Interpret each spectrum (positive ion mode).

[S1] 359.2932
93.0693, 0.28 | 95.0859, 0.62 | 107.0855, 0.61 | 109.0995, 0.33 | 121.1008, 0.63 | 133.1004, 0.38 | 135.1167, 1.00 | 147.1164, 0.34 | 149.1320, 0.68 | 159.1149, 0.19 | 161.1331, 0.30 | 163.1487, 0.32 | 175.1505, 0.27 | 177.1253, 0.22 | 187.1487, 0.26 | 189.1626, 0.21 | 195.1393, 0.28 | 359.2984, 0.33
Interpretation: [M+H-H2O]+ of C24H40O3; best candidate, uncertain: Lithocholic acid, CC(CCC(=O)O)C1CCC2C3CCC4CC(O)CCC4(C)C3CCC12C. Likely class: Steroids and steroid derivatives. tR 8.4 min.
Chance of each structure for C24H40O3 [M+H-H2O]+: Lithocholic acid, CC(CCC(=O)O)C1CCC2C3CCC4CC(O)CCC4(C)C3CCC12C, p=58%; CC(CCC(=O)O)C1CCC2C3CCC4CCCC(O)C4(C)C3CCC12C, p=4%; 7alpha-Hydroxy-5beta-cholan-24-oic Acid, CC(CCC(=O)O)C1CCC2C3C(O)CC4CCCCC4(C)C3CCC12C, p=3%; something else, p=35%
Peaks: m/z 189.1626 C14H21+; m/z 187.1487 C14H19+; m/z 163.1487 C12H19+; m/z 149.1320 C11H17+; m/z 147.1164 C11H15+; m/z 135.1167 C10H15+; m/z 133.1004 C10H13+; m/z 121.1008 C9H13+; m/z 107.0855 C8H11+; m/z 95.0859 C7H11+; m/z 93.0693 C7H9+

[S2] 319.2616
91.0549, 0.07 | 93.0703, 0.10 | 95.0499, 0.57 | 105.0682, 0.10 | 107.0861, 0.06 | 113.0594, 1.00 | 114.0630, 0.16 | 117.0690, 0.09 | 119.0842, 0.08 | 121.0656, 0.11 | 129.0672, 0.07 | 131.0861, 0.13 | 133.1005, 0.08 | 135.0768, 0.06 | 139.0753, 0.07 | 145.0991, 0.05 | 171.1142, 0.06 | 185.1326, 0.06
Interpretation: The ion is C21H35O2+. A better scan would help confirm this. tR 9.1 min.
Peaks: m/z 139.0753 C8H11O2+; m/z 133.1005 C10H13+; m/z 131.0861 C10H11+; m/z 117.0690 C9H9+; m/z 113.0594 C6H9O2+; m/z 107.0861 C8H11+; m/z 95.0499 C6H7O+; m/z 93.0703 C7H9+; m/z 91.0549 C7H7+

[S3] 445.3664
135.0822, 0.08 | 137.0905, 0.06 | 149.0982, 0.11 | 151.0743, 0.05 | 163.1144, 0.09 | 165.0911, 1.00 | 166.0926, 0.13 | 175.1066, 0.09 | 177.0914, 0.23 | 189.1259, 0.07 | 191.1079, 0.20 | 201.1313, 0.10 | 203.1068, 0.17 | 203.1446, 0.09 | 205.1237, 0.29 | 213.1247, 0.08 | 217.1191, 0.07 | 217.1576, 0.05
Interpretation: The ion is C29H49O3+. Likely class: Prenol lipids. A better scan would help confirm this. tR 11.7 min.
Peaks: m/z 217.1576 C15H21O+; m/z 203.1068 C13H15O2+; m/z 177.0914 C11H13O2+; m/z 165.0911 C10H13O2+; m/z 151.0743 C9H11O2+

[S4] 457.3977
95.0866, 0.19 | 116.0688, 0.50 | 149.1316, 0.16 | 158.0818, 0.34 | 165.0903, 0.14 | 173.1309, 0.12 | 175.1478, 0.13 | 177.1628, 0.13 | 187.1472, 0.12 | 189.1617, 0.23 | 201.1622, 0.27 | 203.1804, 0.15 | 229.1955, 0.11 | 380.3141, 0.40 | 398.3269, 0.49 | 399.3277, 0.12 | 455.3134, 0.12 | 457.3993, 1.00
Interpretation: Losses from the precursor: C3H9N to 398.3269. By mass alone: 149.1316 C11H17+. tR 6.6 min.

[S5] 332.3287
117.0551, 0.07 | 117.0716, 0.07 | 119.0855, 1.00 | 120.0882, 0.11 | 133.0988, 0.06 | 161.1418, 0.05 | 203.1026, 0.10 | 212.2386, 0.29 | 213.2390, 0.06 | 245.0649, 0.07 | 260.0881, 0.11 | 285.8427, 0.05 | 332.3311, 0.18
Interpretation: Tentatively dodecyl-[(4-ethylphenyl)methyl]-dimethylazanium, CCCCCCCCCCCC[N+](C)(C)Cc1ccc(CC)cc1 or a related isomer (C23H42N, [M]+). A better scan would help confirm this. tR 7.6 min.
Chance of each structure for C23H42N [M]+: dodecyl-[(4-ethylphenyl)methyl]-dimethylazanium, CCCCCCCCCCCC[N+](C)(C)Cc1ccc(CC)cc1, p=50%; something else, p=50%
Peaks: m/z 332.3311 C23H42N+ (precursor); m/z 119.0855 C9H11+

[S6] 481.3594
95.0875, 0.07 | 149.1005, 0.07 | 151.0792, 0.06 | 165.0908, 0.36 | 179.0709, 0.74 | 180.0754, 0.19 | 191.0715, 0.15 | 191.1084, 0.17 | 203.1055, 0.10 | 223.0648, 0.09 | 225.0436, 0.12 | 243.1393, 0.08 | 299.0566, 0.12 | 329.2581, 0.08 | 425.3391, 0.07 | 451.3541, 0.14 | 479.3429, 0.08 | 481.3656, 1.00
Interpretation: No annotation. tR 10.6 min.

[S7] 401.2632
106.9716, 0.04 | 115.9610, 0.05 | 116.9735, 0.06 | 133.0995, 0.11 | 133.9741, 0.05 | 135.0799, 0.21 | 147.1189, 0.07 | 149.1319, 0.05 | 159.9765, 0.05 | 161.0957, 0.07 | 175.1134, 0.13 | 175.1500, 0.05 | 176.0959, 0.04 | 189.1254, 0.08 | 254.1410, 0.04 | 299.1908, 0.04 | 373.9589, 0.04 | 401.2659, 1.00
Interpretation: Tentative composition C23H38NaO4+. A better scan would help confirm this. tR 10.5 min.

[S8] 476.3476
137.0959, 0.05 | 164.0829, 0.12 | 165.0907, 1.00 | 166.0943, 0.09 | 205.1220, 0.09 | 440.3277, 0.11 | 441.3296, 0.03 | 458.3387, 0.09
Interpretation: Losses from the precursor: 2 H2O to 440.3277. Formula candidates: C25H51NO5P+ (83% of fragment height). If right, neutral C25H50NO5P, [M+H]+. Under C25H51NO5P+: main product ions: 458.3387 C25H49NO4P+, 440.3277 C25H47NO3P+, 205.1220 C13H17O2+, 165.0907 C10H13O2+, 137.0959 C9H13O+. tR 9.1 min.

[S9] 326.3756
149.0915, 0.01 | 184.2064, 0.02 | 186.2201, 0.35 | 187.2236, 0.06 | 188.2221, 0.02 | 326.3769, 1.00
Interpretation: The ion is C22H48N+. A better scan would help confirm this. tR 8.6 min.

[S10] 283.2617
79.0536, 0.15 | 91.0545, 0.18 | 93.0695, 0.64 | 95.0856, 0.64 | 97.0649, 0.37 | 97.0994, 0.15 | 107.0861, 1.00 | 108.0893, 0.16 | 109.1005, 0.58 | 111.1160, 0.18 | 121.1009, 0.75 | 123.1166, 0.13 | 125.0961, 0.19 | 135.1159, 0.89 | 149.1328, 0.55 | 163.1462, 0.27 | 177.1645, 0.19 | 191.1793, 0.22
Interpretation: Likely formula C18H34O2 ([M+H]+, ion C18H35O2+). Likely class: Fatty Acyls. tR 8.9 min.
Peaks: m/z 149.1328 C11H17+; m/z 135.1159 C10H15+; m/z 125.0961 C8H13O+; m/z 123.1166 C9H15+; m/z 121.1009 C9H13+; m/z 111.1160 C8H15+; m/z 109.1005 C8H13+; m/z 107.0861 C8H11+; m/z 97.0649 C6H9O+; m/z 95.0856 C7H11+; m/z 93.0695 C7H9+; m/z 91.0545 C7H7+; m/z 79.0536 C6H7+

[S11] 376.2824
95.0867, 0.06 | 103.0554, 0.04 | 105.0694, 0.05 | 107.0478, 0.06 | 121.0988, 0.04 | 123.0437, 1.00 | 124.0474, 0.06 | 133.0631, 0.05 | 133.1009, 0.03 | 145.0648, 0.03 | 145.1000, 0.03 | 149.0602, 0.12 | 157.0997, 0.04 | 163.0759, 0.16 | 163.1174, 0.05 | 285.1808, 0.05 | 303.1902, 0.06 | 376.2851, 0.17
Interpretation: By mass alone: 123.0437 C7H7O2+, 105.0694 C8H9+. Formula candidates: C23H38NO3+ (33% of fragment height). tR 8.0 min.

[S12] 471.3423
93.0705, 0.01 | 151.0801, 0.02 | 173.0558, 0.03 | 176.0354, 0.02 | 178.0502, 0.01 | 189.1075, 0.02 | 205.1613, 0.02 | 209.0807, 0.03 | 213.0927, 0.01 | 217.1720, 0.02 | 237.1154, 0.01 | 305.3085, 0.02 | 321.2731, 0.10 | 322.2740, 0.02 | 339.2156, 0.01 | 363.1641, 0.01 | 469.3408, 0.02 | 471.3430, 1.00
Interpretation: Tentative composition C28H48NaO4+. A better scan would help confirm this. tR 9.9 min.

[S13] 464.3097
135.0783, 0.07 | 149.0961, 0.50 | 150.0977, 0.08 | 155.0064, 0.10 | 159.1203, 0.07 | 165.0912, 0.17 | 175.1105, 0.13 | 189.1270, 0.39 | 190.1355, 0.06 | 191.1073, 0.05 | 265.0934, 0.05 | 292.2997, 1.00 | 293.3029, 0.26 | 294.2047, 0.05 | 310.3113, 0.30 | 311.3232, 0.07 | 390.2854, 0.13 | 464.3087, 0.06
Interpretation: Tentatively the lipid LPE O-18:2 (C23H46NO6P, [M+H]+). A better scan would help confirm this. tR 7.8 min.
Peaks: m/z 464.3087 C23H47NO6P+ (precursor); m/z 292.2997 C20H38N+; m/z 189.1270 C13H17O+; m/z 175.1105 C12H15O+; m/z 165.0912 C10H13O2+; m/z 149.0961 C10H13O+

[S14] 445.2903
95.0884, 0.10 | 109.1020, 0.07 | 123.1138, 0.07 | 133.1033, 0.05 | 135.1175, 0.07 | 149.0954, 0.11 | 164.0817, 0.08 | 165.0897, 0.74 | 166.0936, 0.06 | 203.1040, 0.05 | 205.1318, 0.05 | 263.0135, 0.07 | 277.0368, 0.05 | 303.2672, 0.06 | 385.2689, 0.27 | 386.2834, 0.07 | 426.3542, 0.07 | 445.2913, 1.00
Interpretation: Tentative composition C25H42NaO5+. A better scan would help confirm this. tR 12.5 min.
Peaks: m/z 445.2913 C25H42NaO5+ (precursor); m/z 385.2689 C23H38NaO3+ (loss of C2H4O2); m/z 303.2672 C21H35O+; m/z 203.1040 C11H16NaO2+; m/z 165.0897 C10H13O2+; m/z 149.0954 C10H13O+

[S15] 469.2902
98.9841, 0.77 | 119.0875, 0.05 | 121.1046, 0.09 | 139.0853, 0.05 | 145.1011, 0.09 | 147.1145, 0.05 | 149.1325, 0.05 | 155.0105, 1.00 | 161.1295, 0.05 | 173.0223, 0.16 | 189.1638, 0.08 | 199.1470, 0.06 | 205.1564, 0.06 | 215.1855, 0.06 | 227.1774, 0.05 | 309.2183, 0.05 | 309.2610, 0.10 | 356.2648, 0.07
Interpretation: Tentatively the lipid LPG O-16:1 (C22H45O8P, [M+H]+). tR 8.1 min.
Peaks: m/z 309.2183 C15H34O4P+; m/z 199.1470 C15H19+; m/z 189.1638 C14H21+; m/z 155.0105 C3H8O5P+; m/z 149.1325 C11H17+; m/z 145.1011 C11H13+; m/z 98.9841 H4O4P+

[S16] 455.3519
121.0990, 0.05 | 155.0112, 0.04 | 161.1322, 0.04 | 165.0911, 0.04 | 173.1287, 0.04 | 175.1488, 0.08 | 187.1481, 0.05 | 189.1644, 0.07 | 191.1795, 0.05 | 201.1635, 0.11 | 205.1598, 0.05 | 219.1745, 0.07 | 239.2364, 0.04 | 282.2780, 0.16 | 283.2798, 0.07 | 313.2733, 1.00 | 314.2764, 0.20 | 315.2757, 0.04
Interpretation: The ion is C30H47O3+. A better scan would help confirm this. tR 7.2 min.
Peaks: m/z 313.2733 C19H37O3+; m/z 219.1745 C15H23O+; m/z 201.1635 C15H21+; m/z 191.1795 C14H23+; m/z 187.1481 C14H19+; m/z 165.0911 C10H13O2+

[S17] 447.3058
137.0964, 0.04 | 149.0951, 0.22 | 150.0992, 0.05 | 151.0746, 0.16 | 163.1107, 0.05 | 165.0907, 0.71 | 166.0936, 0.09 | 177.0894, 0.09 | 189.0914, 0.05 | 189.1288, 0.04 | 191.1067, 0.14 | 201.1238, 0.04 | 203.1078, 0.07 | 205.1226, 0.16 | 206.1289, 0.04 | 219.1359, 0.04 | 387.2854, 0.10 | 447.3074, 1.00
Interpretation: Tentative composition C25H44NaO5+. tR 12.0 min.
Peaks: m/z 447.3074 C25H44NaO5+ (precursor); m/z 387.2854 C23H40NaO3+ (loss of C2H4O2); m/z 219.1359 C12H20NaO2+; m/z 205.1226 C13H17O2+; m/z 201.1238 C12H18NaO+; m/z 191.1067 C12H15O2+; m/z 189.0914 C12H13O2+; m/z 165.0907 C10H13O2+; m/z 163.1107 C11H15O+; m/z 151.0746 C9H11O2+; m/z 149.0951 C10H13O+; m/z 137.0964 C9H13O+

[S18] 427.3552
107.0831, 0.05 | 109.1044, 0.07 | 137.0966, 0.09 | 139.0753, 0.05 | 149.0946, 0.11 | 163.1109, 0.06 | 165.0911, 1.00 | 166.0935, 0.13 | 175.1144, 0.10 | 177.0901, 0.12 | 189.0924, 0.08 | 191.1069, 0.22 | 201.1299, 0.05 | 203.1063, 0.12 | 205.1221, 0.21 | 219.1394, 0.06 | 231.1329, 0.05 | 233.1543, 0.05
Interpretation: Tentative composition C29H47O2+. A better scan would help confirm this. tR 11.7 min.
Chance of each structure for C29H46O2 [M+H]+: CC(C)=CCCC(C)=CCCC(C)CCCC1(C)CCc2c(C)c(O)c(C)c(C)c2O1, p=12%; CC(C)=CCCC(C)CCCC(C)=CCCC1(C)CCc2c(C)c(O)c(C)c(C)c2O1 (in silico), p=3%; Cc1c(C)c2c(c(C)c1O)CCC(C)(CCCC(C)CC=CC(C)C=CCC(C)C)O2, p=3%; something else, p=82%
Peaks: m/z 205.1221 C13H17O2+; m/z 203.1063 C13H15O2+; m/z 191.1069 C12H15O2+; m/z 177.0901 C11H13O2+; m/z 165.0911 C10H13O2+; m/z 163.1109 C11H15O+; m/z 139.0753 C8H11O2+; m/z 137.0966 C9H13O+

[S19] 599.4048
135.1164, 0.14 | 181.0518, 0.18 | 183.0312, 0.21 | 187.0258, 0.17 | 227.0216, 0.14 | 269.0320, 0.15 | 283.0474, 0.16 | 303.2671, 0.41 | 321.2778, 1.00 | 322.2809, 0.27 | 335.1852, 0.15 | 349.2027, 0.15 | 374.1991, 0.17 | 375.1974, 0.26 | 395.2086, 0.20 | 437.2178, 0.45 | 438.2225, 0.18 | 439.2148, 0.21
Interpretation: By mass alone: 135.1164 C10H15+. tR 11.2 min.

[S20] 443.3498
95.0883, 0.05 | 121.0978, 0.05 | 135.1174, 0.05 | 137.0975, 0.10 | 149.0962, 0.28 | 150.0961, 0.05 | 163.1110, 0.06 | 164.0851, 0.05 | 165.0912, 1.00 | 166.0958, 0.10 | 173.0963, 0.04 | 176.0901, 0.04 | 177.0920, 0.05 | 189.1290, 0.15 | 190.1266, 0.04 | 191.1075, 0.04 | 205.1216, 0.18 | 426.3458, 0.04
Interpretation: Likely formula C29H46O3 ([M+H]+, ion C29H47O3+). A better scan would help confirm this. tR 12.4 min.
Peaks: m/z 205.1216 C13H17O2+; m/z 173.0963 C12H13O+; m/z 165.0912 C10H13O2+; m/z 163.1110 C11H15O+; m/z 149.0962 C10H13O+; m/z 135.1174 C10H15+

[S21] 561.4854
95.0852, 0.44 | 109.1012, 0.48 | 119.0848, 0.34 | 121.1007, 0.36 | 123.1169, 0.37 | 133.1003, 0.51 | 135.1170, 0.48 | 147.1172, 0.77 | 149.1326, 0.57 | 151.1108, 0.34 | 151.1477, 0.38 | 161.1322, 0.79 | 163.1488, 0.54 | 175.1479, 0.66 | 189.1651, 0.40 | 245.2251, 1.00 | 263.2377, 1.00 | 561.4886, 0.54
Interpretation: The ion is C36H65O4+. Likely class: Fatty Acyls. tR 10.9 min.
Peaks: m/z 561.4886 C36H65O4+ (precursor); m/z 245.2251 C18H29+; m/z 175.1479 C13H19+; m/z 161.1322 C12H17+; m/z 151.1477 C11H19+; m/z 151.1108 C10H15O+; m/z 149.1326 C11H17+; m/z 147.1172 C11H15+; m/z 135.1170 C10H15+; m/z 133.1003 C10H13+; m/z 123.1169 C9H15+; m/z 121.1007 C9H13+; m/z 119.0848 C9H11+; m/z 109.1012 C8H13+; m/z 95.0852 C7H11+

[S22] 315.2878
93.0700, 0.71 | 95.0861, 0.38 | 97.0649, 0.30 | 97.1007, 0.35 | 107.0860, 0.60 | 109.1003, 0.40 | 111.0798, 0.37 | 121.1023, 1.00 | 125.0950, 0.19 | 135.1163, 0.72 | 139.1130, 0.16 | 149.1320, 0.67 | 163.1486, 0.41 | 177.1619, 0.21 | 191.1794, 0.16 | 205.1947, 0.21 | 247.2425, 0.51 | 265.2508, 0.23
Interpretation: Likely formula C19H38O3 ([M+H]+, ion C19H39O3+). Likely class: Fatty Acyls. tR 11.2 min.
Peaks: m/z 247.2425 C18H31+ (loss of CH8O3); m/z 163.1486 C12H19+; m/z 149.1320 C11H17+; m/z 135.1163 C10H15+; m/z 125.0950 C8H13O+; m/z 111.0798 C7H11O+; m/z 109.1003 C8H13+; m/z 107.0860 C8H11+; m/z 97.1007 C7H13+; m/z 97.0649 C6H9O+; m/z 95.0861 C7H11+; m/z 93.0700 C7H9+

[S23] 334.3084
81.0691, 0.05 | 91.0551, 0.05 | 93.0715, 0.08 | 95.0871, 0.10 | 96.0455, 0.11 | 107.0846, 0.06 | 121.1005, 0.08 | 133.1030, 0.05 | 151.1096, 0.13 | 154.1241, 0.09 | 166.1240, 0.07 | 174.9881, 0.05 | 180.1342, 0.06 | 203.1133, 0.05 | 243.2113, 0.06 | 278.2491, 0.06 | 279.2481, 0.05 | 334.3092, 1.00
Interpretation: Tentative composition C22H40NO+. tR 12.2 min.

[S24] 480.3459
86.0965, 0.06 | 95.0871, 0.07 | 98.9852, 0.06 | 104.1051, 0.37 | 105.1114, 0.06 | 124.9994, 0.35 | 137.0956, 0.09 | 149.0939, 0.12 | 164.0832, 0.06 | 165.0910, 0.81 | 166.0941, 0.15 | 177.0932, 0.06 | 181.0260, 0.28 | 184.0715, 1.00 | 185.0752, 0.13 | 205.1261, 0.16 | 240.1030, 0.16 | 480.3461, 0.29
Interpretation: By mass alone: 165.0910 C10H13O2+, 137.0956 C9H13O+, 86.0965 C5H12N+. tR 7.8 min.

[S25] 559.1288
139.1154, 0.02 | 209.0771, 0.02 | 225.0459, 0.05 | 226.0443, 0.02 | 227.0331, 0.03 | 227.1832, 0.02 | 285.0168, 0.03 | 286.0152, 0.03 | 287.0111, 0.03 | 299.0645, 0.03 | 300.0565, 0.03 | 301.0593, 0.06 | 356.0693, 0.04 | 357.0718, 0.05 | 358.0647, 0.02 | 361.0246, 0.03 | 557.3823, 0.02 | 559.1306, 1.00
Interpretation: Likely siloxane background ion. A better scan would help confirm this. tR 12.2 min.

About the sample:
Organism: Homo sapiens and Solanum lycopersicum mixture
MS platform: maXis
Study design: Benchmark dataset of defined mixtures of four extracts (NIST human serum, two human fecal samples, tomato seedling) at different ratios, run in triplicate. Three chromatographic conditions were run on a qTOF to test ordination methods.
Serum percent: 0
Material: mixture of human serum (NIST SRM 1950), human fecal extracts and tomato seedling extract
Extract: 70/30 methanol/water, SPE Oasis HLB
Project: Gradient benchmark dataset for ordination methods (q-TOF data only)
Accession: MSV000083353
